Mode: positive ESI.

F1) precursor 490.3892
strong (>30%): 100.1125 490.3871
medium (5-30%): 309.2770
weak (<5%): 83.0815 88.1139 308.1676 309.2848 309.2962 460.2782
Best ion formula, uncertain: C30H52NO4+. Retention time: 3.6 min.
Annotated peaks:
490.3871: C30H52NO4+ (precursor)
309.2770: C20H37O2+
100.1125: C6H14N+

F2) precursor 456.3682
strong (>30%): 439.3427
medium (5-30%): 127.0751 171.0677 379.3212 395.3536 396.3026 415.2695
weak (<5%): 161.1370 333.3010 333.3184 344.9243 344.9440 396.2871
Ion C26H50NO5+, likely [M+NH4]+ of C26H46O5; structure open. This scan alone may not settle the call. Retention time: 3.9 min.
Annotated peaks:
439.3427: C26H47O5+ (NH3 lost)
395.3536: C25H47O3+ (CH3NO2 lost)
379.3212: C24H43O3+ (C2H7NO2 lost)
127.0751: C7H11O2+
Chance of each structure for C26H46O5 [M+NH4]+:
CCCCCCCCCCCCCCCCCC=C1CC(CO)(COC(C)=O)OC1=O (0.37)
something else (0.63)

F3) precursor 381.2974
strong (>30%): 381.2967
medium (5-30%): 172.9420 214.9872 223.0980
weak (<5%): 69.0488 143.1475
Best ion formula, uncertain: C21H42NaO4+. This ion alone may not settle the call. Retention time: 3.6 min.

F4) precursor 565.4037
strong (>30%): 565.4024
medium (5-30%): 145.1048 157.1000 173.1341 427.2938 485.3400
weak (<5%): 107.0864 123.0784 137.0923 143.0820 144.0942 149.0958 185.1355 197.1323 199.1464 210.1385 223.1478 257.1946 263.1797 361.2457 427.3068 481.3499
Best ion formula, uncertain: C40H53O2+. This scan alone may not settle the call. Retention time: 4.0 min.

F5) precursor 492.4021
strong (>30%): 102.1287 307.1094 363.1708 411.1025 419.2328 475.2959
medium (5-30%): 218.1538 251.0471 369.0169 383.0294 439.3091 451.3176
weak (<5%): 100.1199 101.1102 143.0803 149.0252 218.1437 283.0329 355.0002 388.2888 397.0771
Best ion formula, uncertain: C30H54NO4+. This spectrum alone may not be enough to confirm it. Much of the strong signal is not assigned to this ion. Retention time: 3.4 min.

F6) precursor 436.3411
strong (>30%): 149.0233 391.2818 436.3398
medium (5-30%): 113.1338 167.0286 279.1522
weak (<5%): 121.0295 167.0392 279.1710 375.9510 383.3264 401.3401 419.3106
Best ion formula, uncertain: C26H46NO4+. This spectrum alone may not be enough to confirm it. Retention time: 3.4 min.
Annotated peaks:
436.3398: C26H46NO4+ (precursor)
391.2818: C24H39O4+ (C2H7N lost)
149.0233: C8H5O3+

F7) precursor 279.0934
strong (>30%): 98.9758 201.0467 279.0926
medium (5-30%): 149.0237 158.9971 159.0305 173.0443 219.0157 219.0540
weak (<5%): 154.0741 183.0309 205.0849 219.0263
Triphenylphosphine oxide, O=P(c1ccccc1)(c1ccccc1)c1ccccc1 or a close isomer (C18H15OP, [M+H]+). Retention time: 3.6 min.

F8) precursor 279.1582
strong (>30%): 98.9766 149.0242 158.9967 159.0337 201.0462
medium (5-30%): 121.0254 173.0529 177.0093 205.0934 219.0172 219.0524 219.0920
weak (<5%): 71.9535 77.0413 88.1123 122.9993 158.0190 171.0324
Probably not a sample metabolite as such: calcium adduct ion, CaC10H27N2O4+. Retention time: 3.8 min.

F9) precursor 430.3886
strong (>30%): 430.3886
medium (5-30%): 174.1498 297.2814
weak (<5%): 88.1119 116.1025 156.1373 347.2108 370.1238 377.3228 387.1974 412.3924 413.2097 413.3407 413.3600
By mass alone: 174.1498 C9H20NO2+, 88.1119 C5H14N+. Retention time: 4.0 min.

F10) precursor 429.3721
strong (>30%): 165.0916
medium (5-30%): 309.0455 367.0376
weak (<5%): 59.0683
Best ion formula, uncertain: C29H49O2+. Retention time: 3.6 min.
Annotated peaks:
165.0916: C10H13O2+

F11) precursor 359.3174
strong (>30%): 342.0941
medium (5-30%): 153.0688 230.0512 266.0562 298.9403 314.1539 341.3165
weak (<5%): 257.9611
Best ion formula, uncertain: C21H43O4+. This scan alone may not settle the call. Much of the strong signal is not assigned to this ion. Retention time: 3.6 min.

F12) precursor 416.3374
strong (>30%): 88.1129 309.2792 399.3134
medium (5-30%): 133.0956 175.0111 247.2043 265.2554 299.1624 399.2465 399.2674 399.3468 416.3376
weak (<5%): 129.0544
Best ion formula, uncertain: C23H46NO5+. Retention time: 3.6 min.
Annotated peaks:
416.3376: C23H46NO5+ (precursor)
399.3134: C23H43O5+ (NH3 lost)
309.2792: C20H37O2+
88.1129: C5H14N+

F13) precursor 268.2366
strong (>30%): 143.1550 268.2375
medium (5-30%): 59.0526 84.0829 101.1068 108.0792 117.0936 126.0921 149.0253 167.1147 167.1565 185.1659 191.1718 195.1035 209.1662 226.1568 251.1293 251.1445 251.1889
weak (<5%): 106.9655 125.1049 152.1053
By mass alone: 143.1550 C8H19N2+, 101.1068 C5H13N2+. Retention time: 3.7 min.

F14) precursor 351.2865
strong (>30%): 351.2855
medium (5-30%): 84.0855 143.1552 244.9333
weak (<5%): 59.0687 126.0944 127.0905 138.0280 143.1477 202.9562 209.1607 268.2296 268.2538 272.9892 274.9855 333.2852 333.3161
Best ion formula, uncertain: C20H40NaO3+. This ion alone may not settle the call. Retention time: 3.8 min.

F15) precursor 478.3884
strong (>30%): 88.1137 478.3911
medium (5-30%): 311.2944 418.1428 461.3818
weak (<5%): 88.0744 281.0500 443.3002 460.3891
Best ion formula, uncertain: C29H52NO4+. This scan alone may not settle the call. Retention time: 3.8 min.

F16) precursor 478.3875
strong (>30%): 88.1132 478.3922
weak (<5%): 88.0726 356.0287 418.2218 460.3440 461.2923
Best ion formula, uncertain: C29H52NO4+. Class: Steroids and steroid derivatives. Retention time: 3.4 min.
Annotated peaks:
478.3922: C29H52NO4+ (precursor)
88.1132: C5H14N+

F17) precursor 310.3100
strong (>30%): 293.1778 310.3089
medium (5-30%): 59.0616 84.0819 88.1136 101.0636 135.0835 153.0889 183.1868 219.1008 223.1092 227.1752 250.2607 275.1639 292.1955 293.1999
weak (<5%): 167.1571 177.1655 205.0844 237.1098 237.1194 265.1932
Best ion formula, uncertain: C20H40NO+. This scan alone may not settle the call. Retention time: 3.5 min.

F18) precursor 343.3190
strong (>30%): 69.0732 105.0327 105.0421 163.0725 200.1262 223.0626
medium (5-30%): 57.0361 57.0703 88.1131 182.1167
By mass alone: 88.1131 C5H14N+, 57.0703 C4H9+. Retention time: 3.4 min.

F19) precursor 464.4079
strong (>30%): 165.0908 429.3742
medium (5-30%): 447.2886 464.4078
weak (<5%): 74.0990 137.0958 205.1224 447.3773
Ion C29H54NO3+, likely [M+NH4]+ of C29H50O3; structure open. Retention time: 3.5 min.
Annotated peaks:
464.4078: C29H54NO3+ (precursor)
429.3742: C29H49O2+ (H2O + NH3 lost)
165.0908: C10H13O2+
Chance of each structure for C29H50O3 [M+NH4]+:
Cc1c(C)c2c(c(C)c1O)CCC(C)(CCCC(C)CCCC(C)CCCC(C)(C)O)O2 (0.25)
13-hydroxy-alpha-tocopherol, Cc1c(C)c2c(c(C)c1O)CCC(C)(CCCC(C)CCCC(C)CCCC(C)CO)O2 (0.09)
Tocopherylquinone, CC1=C(C)C(=O)C(CCC(C)(O)CCCC(C)CCCC(C)CCCC(C)C)=C(C)C1=O (0.08)
Cc1c(C)c2c(c(C)c1O)CCC(C)(CCCC(C)CCCC(C)CCC(O)C(C)C)O2 (0.05)
Cc1c(C)c(O)c(C=CC(C)CCCC(C)CCCC(C)CCCC(C)(C)O)c(C)c1O (0.04)
something else (0.49)

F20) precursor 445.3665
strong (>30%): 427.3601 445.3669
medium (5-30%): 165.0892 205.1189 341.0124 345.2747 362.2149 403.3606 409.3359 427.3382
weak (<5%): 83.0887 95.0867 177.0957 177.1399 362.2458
Best ion formula, uncertain: C29H49O3+. This scan alone may not settle the call. Retention time: 3.8 min.
Annotated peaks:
445.3669: C29H49O3+ (precursor)
427.3601: C29H47O2+ (H2O lost)
95.0867: C7H11+

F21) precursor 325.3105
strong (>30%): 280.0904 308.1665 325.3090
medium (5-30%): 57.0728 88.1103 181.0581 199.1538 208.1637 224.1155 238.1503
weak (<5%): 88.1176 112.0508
Best ion formula, uncertain: C21H41O2+. This ion alone may not settle the call. Retention time: 4.0 min.

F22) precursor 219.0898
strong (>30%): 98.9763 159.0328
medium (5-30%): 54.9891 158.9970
Reads as metal adduct ion. Retention time: 3.9 min.

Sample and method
Organism or sample type: Homo sapiens
Treatment: vehicle control (untreated)
Method: positive ion mode
Material: white adipose tissue
Data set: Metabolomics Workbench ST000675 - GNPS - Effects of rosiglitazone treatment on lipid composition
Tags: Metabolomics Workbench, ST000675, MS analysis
